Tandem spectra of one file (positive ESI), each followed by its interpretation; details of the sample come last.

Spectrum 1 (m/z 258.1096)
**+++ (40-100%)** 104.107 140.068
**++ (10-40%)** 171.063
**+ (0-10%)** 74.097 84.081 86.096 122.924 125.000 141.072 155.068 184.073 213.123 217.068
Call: Composition C8H21NO6P+; not identified further. Retention 15 s.

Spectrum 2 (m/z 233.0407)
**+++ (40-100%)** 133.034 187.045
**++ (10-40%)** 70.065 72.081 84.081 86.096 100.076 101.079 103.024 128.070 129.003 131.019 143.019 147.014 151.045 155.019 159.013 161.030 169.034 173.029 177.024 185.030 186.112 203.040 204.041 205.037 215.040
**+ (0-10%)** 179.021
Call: No formula scored well. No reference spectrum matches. Retention 19 s.

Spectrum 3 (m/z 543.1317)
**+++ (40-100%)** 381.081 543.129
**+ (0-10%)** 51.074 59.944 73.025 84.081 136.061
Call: Mass differences fit C6H10O5 to 381.081. Low-mass fragments fit 84.081 C5H10N+. Possible markers: 84.081 (lysine or pipecolate immonium). No formula scored well. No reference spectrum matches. Retention 20 s.

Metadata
Source: Homo sapiens
Acquired on: Q Exactive
Preparation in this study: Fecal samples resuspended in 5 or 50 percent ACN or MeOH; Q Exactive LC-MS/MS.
This injection: material: feces; extract: 50% methanol
Study: Fecal characterization test dataset
